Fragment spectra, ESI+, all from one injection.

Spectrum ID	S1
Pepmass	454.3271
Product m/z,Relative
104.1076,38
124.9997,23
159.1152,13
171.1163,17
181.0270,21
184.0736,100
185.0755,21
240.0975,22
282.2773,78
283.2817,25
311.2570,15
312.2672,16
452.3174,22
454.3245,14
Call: Tentative composition C22H49NO6P+. RT 191 s.

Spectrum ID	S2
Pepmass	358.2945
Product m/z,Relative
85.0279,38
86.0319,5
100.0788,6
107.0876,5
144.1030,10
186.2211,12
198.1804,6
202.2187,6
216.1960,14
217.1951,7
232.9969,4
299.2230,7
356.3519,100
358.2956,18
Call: Composition C20H40NO4+; not identified further. A better scan would help confirm this. Much of the strong signal is not assigned to this ion. RT 195 s.

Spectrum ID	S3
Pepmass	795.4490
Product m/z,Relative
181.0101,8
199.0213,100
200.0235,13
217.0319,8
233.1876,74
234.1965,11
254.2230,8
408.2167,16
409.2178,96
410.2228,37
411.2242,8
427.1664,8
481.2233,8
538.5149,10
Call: Tentative composition C40H68NaO14+. Confidence 0.84. RT 176 s.
Assigned peaks: 481.2233: C19H38NaO12+ | 409.2178: C20H34NaO7+ | 234.1965: C16H26O+• | 233.1876: C14H26NaO+ | 217.0319: C6H10NaO7+ | 199.0213: C6H8NaO6+ | 181.0101: C6H6NaO5+

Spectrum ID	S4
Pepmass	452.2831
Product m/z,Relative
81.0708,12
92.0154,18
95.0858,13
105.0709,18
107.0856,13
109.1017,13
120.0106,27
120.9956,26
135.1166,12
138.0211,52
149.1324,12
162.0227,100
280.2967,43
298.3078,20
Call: Tentative composition C25H42NO4S+. A better scan would help confirm this. Confidence 0.76. RT 247 s.
Assigned peaks: 162.0227: C5H8NO3S+ | 149.1324: C11H17+ | 138.0211: C3H8NO3S+ | 135.1166: C10H15+ | 120.9956: C3H5O3S+ | 120.0106: C3H6NO2S+ | 109.1017: C8H13+ | 107.0856: C8H11+ | 95.0858: C7H11+ | 92.0154: C2H6NOS+

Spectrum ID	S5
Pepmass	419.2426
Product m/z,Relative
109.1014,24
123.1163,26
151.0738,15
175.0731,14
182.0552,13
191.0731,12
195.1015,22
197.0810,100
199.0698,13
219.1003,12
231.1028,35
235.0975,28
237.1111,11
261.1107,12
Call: Tentative composition C24H35O6+. Confidence 0.82. RT 249 s.
Assigned peaks: 261.1107: C15H17O4+ | 237.1111: C13H17O4+ | 219.1003: C13H15O3+ | 197.0810: C10H13O4+ | 195.1015: C11H15O3+ | 123.1163: C9H15+ | 109.1014: C8H13+
Possible structures for C24H34O6 [M+H]+ (probability): CJ-13, COc1cc(OC)c2c(c1)C(CCCCCCC1CCC3(CCC(C)O3)O1)OC2=O, p=0.08 | CCC(C)(C)C(=O)OC1C2CC3C1OC(=O)C3C2C(=O)OC1(CC)CC2CCC1C2, p=0.04 | none of these, p=0.88

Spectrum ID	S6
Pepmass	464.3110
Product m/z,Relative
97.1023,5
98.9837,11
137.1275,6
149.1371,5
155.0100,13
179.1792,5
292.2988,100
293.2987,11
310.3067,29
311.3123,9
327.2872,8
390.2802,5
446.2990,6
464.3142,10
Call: A weak lead: LPE O-18:2, C23H46NO6P, [M+H]+. A better scan would help confirm this. Confidence 0.68. RT 234 s.
Assigned peaks: 464.3142: C23H47NO6P+ (precursor) | 292.2988: C20H38N+ | 179.1792: C13H23+ | 155.0100: C3H8O5P+ | 98.9837: H4O4P+

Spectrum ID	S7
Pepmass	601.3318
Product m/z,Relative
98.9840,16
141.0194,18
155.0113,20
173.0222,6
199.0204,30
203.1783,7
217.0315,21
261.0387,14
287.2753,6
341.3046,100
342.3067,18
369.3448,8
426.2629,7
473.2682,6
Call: Likely the lipid LPI 18:0 (C27H53O12P, [M+H]+). A better scan would help confirm this. Confidence 0.71. RT 230 s.
Assigned peaks: 341.3046: C21H41O3+ | 261.0387: C13H9O6+ | 203.1783: C15H23+ | 98.9840: H4O4P+

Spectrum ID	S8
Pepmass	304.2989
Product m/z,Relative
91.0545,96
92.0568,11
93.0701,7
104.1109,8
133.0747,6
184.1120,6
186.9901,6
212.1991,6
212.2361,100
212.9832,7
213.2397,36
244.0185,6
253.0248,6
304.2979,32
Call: Composition C21H38N+; not identified further. Class: Benzene and substituted derivatives. A better scan would help confirm this. Confidence 0.98. RT 238 s.
Assigned peaks: 304.2979: C21H38N+ (precursor) | 212.2361: C14H30N+ loss of C7H8 | 93.0701: C7H9+ | 91.0545: C7H7+

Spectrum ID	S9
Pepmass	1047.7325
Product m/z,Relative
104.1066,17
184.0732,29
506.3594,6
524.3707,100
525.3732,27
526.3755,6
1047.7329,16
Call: Composition C52H109N2O14P2+; not identified further. Much of the strong signal is not assigned to this ion. RT 258 s.

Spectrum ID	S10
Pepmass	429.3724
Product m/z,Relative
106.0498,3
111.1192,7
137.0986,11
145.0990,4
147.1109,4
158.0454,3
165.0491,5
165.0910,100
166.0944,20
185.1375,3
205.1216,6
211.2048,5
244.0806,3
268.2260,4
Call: Composition C29H49O2+; not identified further. A better scan would help confirm this. Confidence 0.96. RT 192 s.
Assigned peaks: 211.2048: C14H27O+ | 205.1216: C13H17O2+ | 165.0910: C10H13O2+

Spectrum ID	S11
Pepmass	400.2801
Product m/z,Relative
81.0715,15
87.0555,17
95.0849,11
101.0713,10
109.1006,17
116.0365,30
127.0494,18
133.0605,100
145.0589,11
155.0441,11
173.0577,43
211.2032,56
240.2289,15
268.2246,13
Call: C20H38N3O5+; most likely C20H37N3O5 as [M+H]+. No structure assigned. Confidence 0.76. RT 195 s.
Assigned peaks: 173.0577: C9H7N3O+• | 155.0441: C6H7N2O3+ | 133.0605: C4H9N2O3+ | 127.0494: C5H7N2O2+ | 116.0365: C7H4N2+• | 109.1006: C8H13+ | 101.0713: C4H9N2O+ | 95.0849: C7H11+ | 87.0555: C3H7N2O+
Possible structures for C20H37N3O5 [M+H]+ (probability): CCCCCCCCCCCCCC(=O)NCC(=O)NC(CC(N)=O)C(=O)O, p=0.48 | CCCCCCCCCCCCCC(=O)NCC(=O)NCC(=O)NCC(=O)O, p=0.04 | none of these, p=0.48

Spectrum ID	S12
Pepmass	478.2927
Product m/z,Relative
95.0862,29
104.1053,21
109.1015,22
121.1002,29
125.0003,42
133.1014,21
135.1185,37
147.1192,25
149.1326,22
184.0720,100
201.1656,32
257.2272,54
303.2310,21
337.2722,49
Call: Tentative composition C23H45NO7P+. Confidence 0.53. RT 203 s.
Assigned peaks: 337.2722: C21H37O3+ | 303.2310: C20H31O2+ | 257.2272: C19H29+ | 184.0720: C9H12O4+• | 149.1326: C11H17+ | 133.1014: C10H13+ | 125.0003: C2H6O4P+ | 121.1002: C9H13+ | 109.1015: C8H13+ | 95.0862: C7H11+

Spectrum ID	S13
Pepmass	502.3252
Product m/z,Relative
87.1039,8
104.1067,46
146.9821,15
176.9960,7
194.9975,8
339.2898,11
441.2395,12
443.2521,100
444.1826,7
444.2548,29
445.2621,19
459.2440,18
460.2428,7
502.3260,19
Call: Likely the lipid LPC O-16:1 (C24H50NO6P, [M+Na]+). Confidence 0.76. RT 228 s.
Assigned peaks: 502.3260: C24H50NNaO6P+ (precursor) | 443.2521: C21H41NaO6P+ loss of C3H9N | 339.2898: C21H39O3+ | 146.9821: C2H5NaO4P+ | 104.1067: C5H14NO+

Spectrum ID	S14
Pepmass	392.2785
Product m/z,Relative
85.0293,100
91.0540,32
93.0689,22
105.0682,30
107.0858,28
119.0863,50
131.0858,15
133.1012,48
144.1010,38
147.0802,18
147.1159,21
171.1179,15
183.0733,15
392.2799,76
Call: Composition C23H38NO4+; not identified further. A better scan would help confirm this. RT 180 s.

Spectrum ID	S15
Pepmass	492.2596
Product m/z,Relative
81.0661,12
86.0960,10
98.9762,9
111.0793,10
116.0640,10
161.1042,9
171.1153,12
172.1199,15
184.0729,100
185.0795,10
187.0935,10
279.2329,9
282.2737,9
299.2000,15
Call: Small ions: 86.0960 C5H12N+. RT 179 s.

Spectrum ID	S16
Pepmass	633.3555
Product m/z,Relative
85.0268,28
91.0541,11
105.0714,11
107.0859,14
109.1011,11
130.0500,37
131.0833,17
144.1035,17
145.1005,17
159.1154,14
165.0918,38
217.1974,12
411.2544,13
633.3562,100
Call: Small ions: 145.1005 C11H13+, 130.0500 C5H8NO3+, 109.1011 C8H13+, 107.0859 C8H11+, 91.0541 C7H7+. RT 188 s.

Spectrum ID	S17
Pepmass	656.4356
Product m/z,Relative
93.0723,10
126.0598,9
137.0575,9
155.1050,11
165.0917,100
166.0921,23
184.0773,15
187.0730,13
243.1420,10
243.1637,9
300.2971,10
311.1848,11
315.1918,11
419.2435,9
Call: C35H62NO10+; most likely C35H58O10 as [M+NH4]+. No structure assigned. A better scan would help confirm this. Confidence 0.71. RT 224 s.
Assigned peaks: 311.1848: C17H27O5+ | 165.0917: C10H13O2+

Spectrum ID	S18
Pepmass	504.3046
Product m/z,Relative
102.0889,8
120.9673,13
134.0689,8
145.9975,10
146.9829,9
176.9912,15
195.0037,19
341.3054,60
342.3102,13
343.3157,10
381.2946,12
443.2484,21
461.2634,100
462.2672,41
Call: Likely the lipid LPE 18:0 (C23H48NO7P, [M+Na]+). A better scan would help confirm this. Confidence 0.71. RT 254 s.
Assigned peaks: 461.2634: C21H43NaO7P+ loss of C2H5N | 341.3054: C21H41O3+ | 176.9912: C3H7NaO5P+ | 145.9975: C2H6NNaO3P+

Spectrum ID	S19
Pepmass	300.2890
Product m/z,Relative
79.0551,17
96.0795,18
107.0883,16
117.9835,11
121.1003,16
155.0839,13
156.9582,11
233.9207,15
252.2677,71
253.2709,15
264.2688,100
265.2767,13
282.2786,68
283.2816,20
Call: A weak lead: SPB 18:1;O2, C18H37NO2, [M+H]+. Confidence 0.58. RT 210 s.
Assigned peaks: 282.2786: C18H36NO+ loss of H2O | 264.2688: C18H34N+ loss of 2 H2O | 252.2677: C17H34N+ loss of CH4O2 | 121.1003: C9H13+

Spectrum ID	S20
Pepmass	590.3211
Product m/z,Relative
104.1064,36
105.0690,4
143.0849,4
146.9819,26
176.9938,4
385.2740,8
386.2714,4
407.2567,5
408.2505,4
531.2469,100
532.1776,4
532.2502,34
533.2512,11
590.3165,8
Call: A weak lead: LPC 22:6, C30H50NO7P, [M+Na]+. Confidence 0.60. RT 204 s.
Assigned peaks: 590.3165: C30H50NNaO7P+ (precursor) | 531.2469: C27H41NaO7P+ loss of C3H9N | 385.2740: C25H37O3+ | 146.9819: C2H5NaO4P+ | 105.0690: C8H9+ | 104.1064: C5H14NO+

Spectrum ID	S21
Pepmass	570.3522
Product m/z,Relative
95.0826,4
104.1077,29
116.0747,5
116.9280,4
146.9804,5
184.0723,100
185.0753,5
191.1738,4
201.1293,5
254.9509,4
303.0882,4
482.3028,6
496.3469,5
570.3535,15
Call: Tentative composition C30H53NO7P+. Class: Glycerophospholipids. Confidence 0.76. RT 214 s.
Assigned peaks: 570.3535: C30H53NO7P+ (precursor) | 482.3028: C26H45NO5P+ loss of C4H8O2 | 184.0723: C5H15NO4P+ | 104.1077: C5H14NO+

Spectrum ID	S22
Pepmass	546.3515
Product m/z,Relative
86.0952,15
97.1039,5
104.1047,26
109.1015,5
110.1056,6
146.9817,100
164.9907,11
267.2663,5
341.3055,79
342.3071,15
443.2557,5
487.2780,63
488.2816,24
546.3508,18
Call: Likely the lipid LPC 18:0 (C26H54NO7P, [M+Na]+). Confidence 0.74. RT 251 s.
Assigned peaks: 546.3508: C26H54NNaO7P+ (precursor) | 487.2780: C23H45NaO7P+ loss of C3H9N | 341.3055: C21H41O3+ | 146.9817: C2H5NaO4P+ | 109.1015: C8H13+

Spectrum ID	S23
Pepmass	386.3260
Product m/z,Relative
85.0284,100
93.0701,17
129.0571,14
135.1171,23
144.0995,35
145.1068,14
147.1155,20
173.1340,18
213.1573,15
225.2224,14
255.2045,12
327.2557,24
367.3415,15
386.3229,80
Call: Small ions: 135.1171 C10H15+, 93.0701 C7H9+, 85.0284 C4H5O2+. RT 237 s.

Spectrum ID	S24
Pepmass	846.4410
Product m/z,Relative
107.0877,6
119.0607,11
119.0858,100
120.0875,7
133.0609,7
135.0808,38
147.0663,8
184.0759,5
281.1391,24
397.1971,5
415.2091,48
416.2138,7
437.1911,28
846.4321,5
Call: Tentative composition C48H64NO12+. This ion alone may not settle the call. Confidence 0.72. RT 186 s.
Assigned peaks: 846.4321: C48H64NO12+ (precursor) | 437.1911: C33H25O+ | 415.2091: C24H31O6+ | 281.1391: C15H21O5+ | 184.0759: C12H10NO+ | 135.0808: C9H11O+ | 119.0858: C9H11+

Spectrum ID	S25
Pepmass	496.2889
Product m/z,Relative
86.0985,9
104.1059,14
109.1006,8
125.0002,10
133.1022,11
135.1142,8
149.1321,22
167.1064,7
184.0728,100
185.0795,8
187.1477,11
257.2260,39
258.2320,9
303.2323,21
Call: Small ions: 149.1321 C11H17+, 109.1006 C8H13+. RT 203 s.

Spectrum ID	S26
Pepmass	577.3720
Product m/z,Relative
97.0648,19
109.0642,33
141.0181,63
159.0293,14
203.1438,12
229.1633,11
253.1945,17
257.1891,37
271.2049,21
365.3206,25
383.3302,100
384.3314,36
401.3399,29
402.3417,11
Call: C33H53O8+; most likely C33H52O8 as [M+H]+. No structure assigned. Class: Steroids and steroid derivatives. Confidence 0.86. RT 209 s.
Assigned peaks: 401.3399: C27H45O2+ | 383.3302: C27H43O+ | 365.3206: C27H41+ | 271.2049: C19H27O+ | 257.1891: C18H25O+ | 253.1945: C19H25+ | 159.0293: C6H7O5+ | 141.0181: C6H5O4+ | 109.0642: C7H9O+ | 97.0648: C6H9O+

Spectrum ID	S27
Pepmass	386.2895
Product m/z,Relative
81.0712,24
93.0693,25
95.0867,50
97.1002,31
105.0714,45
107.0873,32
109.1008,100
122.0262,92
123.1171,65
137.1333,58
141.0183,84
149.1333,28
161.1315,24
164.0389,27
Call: Tentative composition C21H40NO5+. RT 174 s.

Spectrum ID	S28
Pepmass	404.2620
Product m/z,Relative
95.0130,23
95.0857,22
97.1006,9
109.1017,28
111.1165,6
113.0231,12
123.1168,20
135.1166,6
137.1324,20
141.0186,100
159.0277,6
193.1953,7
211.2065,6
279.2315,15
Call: C20H38NO7+; most likely C20H34O7 as [M+NH4]+. No structure assigned. A better scan would help confirm this. Confidence 0.72. RT 175 s.
Assigned peaks: 279.2315: C18H31O2+ | 193.1953: C14H25+ | 159.0277: C6H7O5+ | 141.0186: C6H5O4+ | 137.1324: C10H17+ | 135.1166: C10H15+ | 123.1168: C9H15+ | 113.0231: C5H5O3+ | 111.1165: C8H15+ | 109.1017: C8H13+ | 97.1006: C7H13+ | 95.0857: C7H11+ | 95.0130: C5H3O2+
Possible structures for C20H34O7 [M+NH4]+ (probability): CCCCCCCCCCCCCC(=O)OCC(O)C1OC(=O)C(O)=C1O, p=0.29 | CCCCCCCCCCCCOC1=C(O)C(C(O)COC(C)=O)OC1=O, p=0.04 | none of these, p=0.67

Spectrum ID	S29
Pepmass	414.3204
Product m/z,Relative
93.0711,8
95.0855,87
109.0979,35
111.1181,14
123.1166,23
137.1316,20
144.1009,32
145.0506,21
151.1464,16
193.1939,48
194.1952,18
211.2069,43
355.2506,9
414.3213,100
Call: Tentative composition C23H44NO5+. This ion alone may not settle the call. Confidence 0.52. RT 203 s.
Assigned peaks: 414.3213: C23H44NO5+ (precursor) | 193.1939: C14H25+ | 144.1009: C7H14NO2+ | 137.1316: C10H17+ | 123.1166: C9H15+ | 95.0855: C7H11+

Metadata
Organism: Mus musculus
MS platform: impact
Sample: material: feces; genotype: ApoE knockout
Study: ApoE-Knockout Mice Hypoxia Antibiotics
